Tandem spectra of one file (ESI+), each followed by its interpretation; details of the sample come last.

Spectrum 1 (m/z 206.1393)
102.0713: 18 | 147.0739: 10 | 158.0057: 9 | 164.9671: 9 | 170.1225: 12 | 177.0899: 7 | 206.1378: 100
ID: Composition C9H20NO4+; not identified further. A better scan would help confirm this. RT = 3.8 min

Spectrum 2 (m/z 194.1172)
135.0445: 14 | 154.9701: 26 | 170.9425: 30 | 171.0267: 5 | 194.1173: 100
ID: Tentative composition C11H16NO2+. RT = 4.0 min

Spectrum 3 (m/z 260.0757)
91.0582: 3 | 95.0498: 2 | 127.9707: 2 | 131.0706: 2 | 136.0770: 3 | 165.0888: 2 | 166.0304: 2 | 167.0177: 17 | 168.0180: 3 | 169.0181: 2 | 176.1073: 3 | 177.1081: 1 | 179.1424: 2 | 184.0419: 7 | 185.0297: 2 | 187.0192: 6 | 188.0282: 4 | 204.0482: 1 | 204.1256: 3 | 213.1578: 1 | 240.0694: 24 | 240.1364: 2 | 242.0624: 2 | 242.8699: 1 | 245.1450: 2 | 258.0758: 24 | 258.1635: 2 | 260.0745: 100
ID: Losses from the precursor: HF to 240.0694. Low-mass fragments fit 131.0706 C6H11O3+, 95.0498 C6H7O+. RT = 3.9 min

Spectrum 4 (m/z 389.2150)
101.0575: 5 | 133.0318: 5 | 163.0659: 4 | 177.0896: 54 C9H11N3O+• | 177.1365: 4 | 178.0951: 4 | 206.1239: 4 | 207.1001: 82 | 207.1462: 3 | 208.1097: 7 | 253.1283: 5 C11H17N4O3+ | 257.0424: 5 | 283.1519: 100 C11H19N6O3+ | 284.1471: 8 | 284.1778: 3 | 290.8130: 5 | 296.8405: 4 | 311.0620: 3 | 313.1674: 4 | 329.1824: 6 C14H25N4O5+ loss of CH4N2O | 329.1960: 5 | 334.1740: 2 | 337.2277: 4 | 341.1573: 3 | 349.2444: 3 | 359.2058: 7 C14H27N6O5+ loss of CH2O
ID: C15H29N6O6+; most likely C15H28N6O6 as [M+H]+. No structure assigned. Estimated probability 0.73. RT = 4.1 min.
Structure candidates for C15H28N6O6 [M+H]+, most likely first: 0.09 COCN(COC)c1nc(N(COC)COC)nc(N2COC(C)OC2)n1; 0.06 COCN(CC=O)c1nc(N(COC)COC)nc(N(COC)COC)n1; 0.85 not listed

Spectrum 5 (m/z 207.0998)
102.0542: 4 | 177.0875: 100 C7H9N6+ loss of CH2O | 178.0826: 5 | 184.9674: 3 | 188.1277: 5 | 189.1351: 6 | 207.0993: 22 C8H11N6O+ (precursor)
ID: Tentative composition C8H11N6O+. Possibly formed in the source. Estimated probability 0.90. RT = 3.9 min

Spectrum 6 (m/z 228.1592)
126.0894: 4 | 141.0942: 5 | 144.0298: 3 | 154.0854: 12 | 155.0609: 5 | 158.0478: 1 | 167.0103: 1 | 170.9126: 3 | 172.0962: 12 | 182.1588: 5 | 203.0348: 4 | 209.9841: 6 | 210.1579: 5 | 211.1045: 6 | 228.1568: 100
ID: Losses from the precursor: C4H8 to 172.0962. RT = 4.0 min

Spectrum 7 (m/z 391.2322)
82.0447: 5 | 113.1325: 5 C8H17+ | 163.0764: 14 | 164.0705: 5 C9H10NO2+ | 175.0361: 4 | 177.0882: 89 C7H9N6+ | 178.0925: 8 | 193.1181: 4 C7H17N2O4+ | 202.9235: 4 | 206.9233: 5 | 207.1002: 46 | 208.1075: 5 C10H14N3O2+ | 239.1255: 46 C11H17N3O3+• | 241.1187: 5 C11H17N2O4+ | 253.1416: 20 | 283.1515: 100 C13H21N3O4+• | 283.2249: 5 C13H27N6O+ | 284.1158: 5 | 284.1548: 12 | 297.1713: 12 | 301.1639: 7 | 315.1763: 17 C12H23N6O4+ loss of C3H8O2 | 359.2070: 52 | 359.2792: 6 | 360.2007: 19 | 376.8695: 5 | 377.2192: 12 | 389.2565: 10
ID: Tentatively Hexa(methoxymethyl)melamine, COCN(COC)c1nc(N(COC)COC)nc(N(COC)COC)n1 (C15H30N6O6, [M+H]+). Estimated probability 0.53. RT = 3.7 min.
Structure candidates for C15H30N6O6 [M+H]+, most likely first: 0.53 Hexa(methoxymethyl)melamine, COCN(COC)c1nc(N(COC)COC)nc(N(COC)COC)n1; 0.47 not listed

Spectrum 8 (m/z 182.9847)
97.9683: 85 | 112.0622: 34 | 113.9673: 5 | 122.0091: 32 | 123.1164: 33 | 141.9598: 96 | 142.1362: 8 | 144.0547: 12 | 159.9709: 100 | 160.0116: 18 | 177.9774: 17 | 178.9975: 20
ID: Probably not a sample metabolite as such: iron adduct ion, FeC5H7N2O2+. Estimated probability 0.70. RT = 3.8 min

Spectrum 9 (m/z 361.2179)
163.0724: 100 | 164.0677: 10 | 177.0880: 52 | 178.0900: 12 | 202.1093: 10 | 207.0974: 30 C7H15N2O5+ | 208.0953: 15 C11H14NO3+ | 223.1386: 18 C7H19N4O4+ | 225.1068: 11 | 233.0035: 16 | 238.0041: 15 | 239.1234: 49 | 240.1278: 17 | 253.1403: 96 C12H19N3O3+• | 254.1282: 9 | 255.1215: 7 | 283.1786: 17 | 292.0856: 11 | 297.9577: 13 | 303.1097: 14 | 304.1870: 7 C13H26N3O5+ loss of CH3N3 | 313.1854: 8 | 314.1081: 16 | 316.1777: 10 | 329.1902: 91 | 329.2669: 13 | 330.1911: 20 | 331.1837: 12 C13H25N5O5+•
ID: C14H29N6O5+; most likely C14H28N6O5 as [M+H]+. No structure assigned. A better scan would help confirm this. Estimated probability 0.74. RT = 3.7 min.
Structure candidates for C14H28N6O5 [M+H]+, most likely first: 0.07 CCN(COC)c1nc(N(CO)COC)nc(N(COC)COC)n1; 0.03 COCN(COC)c1nc(N(C)CCO)nc(N(COC)COC)n1; 0.03 COCN(C)c1nc(N(CCO)COC)nc(N(COC)COC)n1; 0.03 COCN(C)c1nc(N(CCO)COC)nc(N(CCO)COC)n1; 0.84 not listed

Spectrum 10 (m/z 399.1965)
163.0722: 18 | 163.1116: 19 | 204.0019: 16 | 217.0524: 17 | 237.1953: 17 C12H23N5+• | 249.9797: 21 | 259.8710: 24 | 333.1899: 17 | 337.1582: 100 C12H22N6NaO4+ loss of C2H6O2 | 357.0507: 7 | 364.2553: 21 | 378.9565: 30 | 399.1991: 35 C14H28N6NaO6+ (precursor)
ID: Tentatively COCN(CO)c1nc(N(COC)COC)nc(N(COC)COC)n1 (C14H28N6O6, [M+Na]+). This ion alone may not settle the call. Estimated probability 0.59. RT = 3.8 min

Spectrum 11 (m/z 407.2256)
151.1055: 26 | 160.9647: 26 | 163.0719: 44 | 177.0885: 87 C7H9N6+ | 193.1188: 26 | 197.9159: 22 | 207.0975: 61 | 239.1198: 22 | 253.1398: 34 C9H21N2O6+ | 254.1328: 22 | 269.1467: 17 | 274.1765: 9 C12H24N3O4+ | 283.1426: 68 | 301.1667: 35 | 302.1801: 30 C12H24N5O4+ | 303.0179: 30 | 311.1795: 23 | 315.1773: 28 C12H23N6O4+ loss of C3H8O3 | 326.8435: 12 | 327.2202: 24 | 345.1982: 100 C14H27N5O5+• | 346.0569: 20 | 346.1873: 34 | 347.1333: 12 | 368.2368: 20
ID: C15H31N6O7+; most likely C15H30N6O7 as [M+H]+. No structure assigned. A better scan would help confirm this. Estimated probability 0.70. RT = 4.1 min.
Structure candidates for C15H30N6O7 [M+H]+, most likely first: 0.31 COCOCN(COC)c1nc(N(CO)COC)nc(N(COC)COC)n1; 0.69 not listed

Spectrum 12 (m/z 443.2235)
177.0869: 5 | 195.1039: 1 | 207.0989: 5 | 223.1285: 1 | 229.0791: 2 | 275.1263: 1 | 283.1473: 1 C9H20N6NaO3+ | 291.1475: 1 | 300.0382: 2 | 307.1561: 1 | 319.1451: 2 | 323.1442: 1 | 325.2205: 1 | 330.9824: 1 | 338.1580: 1 | 349.1562: 2 | 351.1694: 2 | 352.1837: 1 | 381.1828: 8 C14H26N6NaO5+ loss of C2H6O2 | 382.1882: 2 | 383.2025: 3 | 413.2153: 11 | 414.2044: 1 | 424.3484: 1 | 425.3188: 1 | 426.1341: 1 | 437.2237: 1 | 443.2224: 100 C16H32N6NaO7+ (precursor)
ID: C16H32N6NaO7+; most likely C16H32N6O7 as [M+Na]+. No structure assigned. A better scan would help confirm this. Estimated probability 0.81. RT = 4.1 min.
Structure candidates for C16H32N6O7 [M+Na]+, most likely first: 0.22 COCOCN(COC)c1nc(N(COC)COC)nc(N(COC)COC)n1; 0.10 COCN(COC)c1nc(N(COC)COC)nc(N(COC)COCCO)n1 (in silico); 0.68 not listed

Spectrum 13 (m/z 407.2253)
133.0868: 4 C6H13O3+ | 163.0710: 16 C5H11N2O4+ | 177.0879: 76 | 178.0929: 12 | 207.1004: 73 | 208.1004: 5 | 221.1137: 3 | 239.1229: 22 C8H19N2O6+ | 253.1413: 16 C12H19N3O3+• | 269.1365: 66 | 283.1519: 55 C13H21N3O4+• | 284.1588: 5 | 285.1542: 3 | 285.1820: 4 | 298.1430: 3 | 314.1609: 4 | 315.1810: 6 | 316.1785: 6 | 331.1705: 7 C12H23N6O5+ loss of C3H8O2 | 332.1987: 3 | 345.1883: 100 C13H25N6O5+ loss of C2H6O2 | 345.2782: 5 | 346.1903: 18 | 347.1907: 7 | 359.2022: 5 C14H27N6O5+ loss of CH4O2 | 363.1990: 9 C13H27N6O6+ loss of C2H4O | 364.2050: 8 | 372.9579: 3
ID: Tentative composition C15H31N6O7+. Estimated probability 0.63. RT = 3.6 min.
Structure candidates for C15H30N6O7 [M+H]+, most likely first: 0.26 COCOCN(COC)c1nc(N(CO)COC)nc(N(COC)COC)n1; 0.74 not listed

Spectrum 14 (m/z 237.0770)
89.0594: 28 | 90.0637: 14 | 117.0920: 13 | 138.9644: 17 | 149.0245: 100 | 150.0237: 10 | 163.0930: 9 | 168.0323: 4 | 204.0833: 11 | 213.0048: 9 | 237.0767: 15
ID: Composition C12H13O5+; not identified further. A better scan would help confirm this. RT = 3.5 min

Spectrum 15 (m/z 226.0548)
99.9652: 4 | 102.0312: 6 | 103.0551: 28 C8H7+ | 125.0584: 5 | 131.0587: 45 | 161.9474: 6 | 167.0166: 100 C8H7O2S+ loss of C2H5NO | 167.1431: 5 | 184.9740: 6 | 185.0253: 13 C8H9O3S+ loss of C2H3N | 185.0475: 5 | 185.0895: 8 | 203.0361: 6 | 207.9832: 9 | 226.0560: 15
ID: Tentative composition C10H12NO3S+. A better scan would help confirm this. Estimated probability 0.75. RT = 3.6 min

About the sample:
Species: Homo sapiens
Mass spectrometer: maXis
Method: C18 reverse phase, ESI positive, maXis
Dentition stage: Primary
Material: saliva
Extract: methanol-water (4:1)
Clinical group: healthy, caries free
Title: Children Saliva
